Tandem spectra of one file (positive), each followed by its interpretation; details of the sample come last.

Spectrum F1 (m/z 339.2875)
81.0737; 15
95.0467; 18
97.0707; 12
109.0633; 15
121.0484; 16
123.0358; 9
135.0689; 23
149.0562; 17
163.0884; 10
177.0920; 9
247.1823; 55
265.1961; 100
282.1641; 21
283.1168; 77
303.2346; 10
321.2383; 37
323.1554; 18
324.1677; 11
Best ion formula, uncertain: C21H39O3+. A better scan would help confirm this. Much of the strong signal is not assigned to this ion. It comes off at 1598 s.

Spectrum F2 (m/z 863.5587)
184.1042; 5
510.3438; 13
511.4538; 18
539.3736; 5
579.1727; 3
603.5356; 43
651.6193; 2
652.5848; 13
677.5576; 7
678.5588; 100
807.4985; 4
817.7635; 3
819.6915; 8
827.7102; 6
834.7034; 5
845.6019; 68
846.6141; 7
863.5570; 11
Best ion formula, uncertain: C45H84O13P+. It comes off at 1600 s.

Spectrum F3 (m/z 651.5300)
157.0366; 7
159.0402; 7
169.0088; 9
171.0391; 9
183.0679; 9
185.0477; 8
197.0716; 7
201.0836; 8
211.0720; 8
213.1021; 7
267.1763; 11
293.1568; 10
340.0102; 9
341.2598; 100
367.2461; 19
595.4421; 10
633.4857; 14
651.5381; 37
Ion formula C43H71O4+; adduct and structure open. A better scan would help confirm this. Much of the strong signal is not assigned to this ion. It comes off at 1601 s.

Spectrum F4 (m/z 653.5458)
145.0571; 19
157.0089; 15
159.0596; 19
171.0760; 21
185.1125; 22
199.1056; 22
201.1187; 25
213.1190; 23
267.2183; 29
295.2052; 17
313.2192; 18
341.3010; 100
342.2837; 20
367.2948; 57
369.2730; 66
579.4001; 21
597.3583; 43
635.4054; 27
Ion formula C43H73O4+; adduct and structure open. A better scan would help confirm this. Much of the strong signal is not assigned to this ion. It comes off at 1605 s.

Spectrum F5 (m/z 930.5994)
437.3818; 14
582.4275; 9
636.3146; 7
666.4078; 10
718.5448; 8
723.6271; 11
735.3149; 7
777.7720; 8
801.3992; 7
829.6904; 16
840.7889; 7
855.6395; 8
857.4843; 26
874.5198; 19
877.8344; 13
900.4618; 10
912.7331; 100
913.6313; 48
Best ion formula, uncertain: C49H89NO13P+. A better scan would help confirm this. Much of the strong signal is not assigned to this ion. It comes off at 1605 s.

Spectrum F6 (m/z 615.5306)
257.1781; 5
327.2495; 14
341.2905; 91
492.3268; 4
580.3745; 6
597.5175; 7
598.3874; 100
Best ion formula, uncertain: C40H71O4+. A better scan would help confirm this. Much of the strong signal is not assigned to this ion. It comes off at 1608 s.

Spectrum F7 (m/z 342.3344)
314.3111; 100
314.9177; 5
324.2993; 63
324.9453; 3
Best ion formula, uncertain: C21H44NO2+. Much of the strong signal is not assigned to this ion. It comes off at 1610 s.

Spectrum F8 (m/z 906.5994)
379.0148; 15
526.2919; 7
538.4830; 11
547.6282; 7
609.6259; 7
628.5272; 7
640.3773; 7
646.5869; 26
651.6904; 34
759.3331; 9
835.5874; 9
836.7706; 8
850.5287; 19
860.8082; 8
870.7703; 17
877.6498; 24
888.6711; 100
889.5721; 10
Best ion formula, uncertain: C47H89NO13P+. Another ion of the same compound would help confirm this. Much of the strong signal is not assigned to this ion. It comes off at 1620 s.

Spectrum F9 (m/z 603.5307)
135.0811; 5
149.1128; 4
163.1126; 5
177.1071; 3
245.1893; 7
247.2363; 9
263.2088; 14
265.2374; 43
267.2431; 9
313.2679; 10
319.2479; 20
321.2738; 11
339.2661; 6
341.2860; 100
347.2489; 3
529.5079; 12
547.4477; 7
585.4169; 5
Best ion formula, uncertain: C39H71O4+. A better scan would help confirm this. Much of the strong signal is not assigned to this ion. It comes off at 1621 s.

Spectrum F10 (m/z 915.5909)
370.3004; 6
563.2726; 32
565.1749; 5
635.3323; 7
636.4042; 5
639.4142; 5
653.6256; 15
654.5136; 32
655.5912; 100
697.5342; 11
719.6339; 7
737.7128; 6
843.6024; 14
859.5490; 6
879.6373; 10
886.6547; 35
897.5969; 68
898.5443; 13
Best ion formula, uncertain: C49H88O13P+. A better scan would help confirm this. It comes off at 1622 s.

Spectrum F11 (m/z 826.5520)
91.0538; 5 "C7H7+"
95.0851; 8 "C7H11+"
97.1009; 4
102.0545; 13 "C4H8NO2+"
105.0693; 4
107.0851; 3
109.1006; 5 "C8H13+"
119.0848; 6 "C9H11+"
121.1005; 3
123.1162; 3
133.1005; 5 "C10H13+"
184.0724; 100 "C5H15NO4P+"
185.0761; 3
203.1783; 9 "C15H23+"
269.2245; 4
341.3029; 52 "C21H41O3+"
395.3128; 3
627.5314; 26 "C41H71O4+ (C4H10NO6P lost)"
Ion C45H81NO10P+, likely [M+H]+ of C45H80NO10P; structure open. Class: Glycerophospholipids. A better scan would help confirm this. It comes off at 1632 s.
Chance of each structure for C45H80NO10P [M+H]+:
CCCCCC=CCC=CCC=CCC=CCCCC(=O)OC(COC(=O)CCCCCCCCCCCCCCCCC)COP(=O)(O)OCCNCC(=O)O 0.20
other 0.80

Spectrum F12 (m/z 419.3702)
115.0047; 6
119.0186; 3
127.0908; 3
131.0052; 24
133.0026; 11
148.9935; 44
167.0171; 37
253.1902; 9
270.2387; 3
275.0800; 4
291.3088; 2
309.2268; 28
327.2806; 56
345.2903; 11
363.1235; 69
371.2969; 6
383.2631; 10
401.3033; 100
Best ion formula, uncertain: C24H51O5+. A better scan would help confirm this. Much of the strong signal is not assigned to this ion. It comes off at 1636 s.

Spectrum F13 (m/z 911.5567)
282.9852; 43
629.5684; 23 "C38H77O6+"
651.5695; 100 "C44H75O3+"
669.5674; 6
893.6101; 2
Probably PI 38:3, C47H85O13P, as [M+Na]+. A better scan would help confirm this. It comes off at 1637 s.

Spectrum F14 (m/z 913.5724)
219.0220; 4
259.0920; 3
275.1187; 2
282.9512; 18
283.9503; 6
285.0358; 4 "C8H14O9P+"
341.2236; 4
369.3005; 6
629.4869; 2
630.5641; 3
631.6119; 8
651.5298; 7
652.5425; 13
653.5455; 100
671.5566; 3
857.5355; 5
895.6015; 8
913.5680; 20 "precursor"
Tentatively the lipid PI 40:5 (C49H85O13P, [M+H]+). It comes off at 1641 s.

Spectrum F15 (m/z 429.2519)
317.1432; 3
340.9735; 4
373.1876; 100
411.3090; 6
Tentative formulas, best first: C28H33N2O2+, score 0.15. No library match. It comes off at 1643 s.

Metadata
Sample origin: Homo sapiens
MS platform: LTQ Orbitrap Velos
Preparation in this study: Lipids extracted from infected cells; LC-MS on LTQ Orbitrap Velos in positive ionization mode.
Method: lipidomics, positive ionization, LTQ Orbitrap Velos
Material: cells
Dose: MOI 5
Strain: 2B4
Time: 72 h post-infection
Treatment: icSARS-CoV infection
Project: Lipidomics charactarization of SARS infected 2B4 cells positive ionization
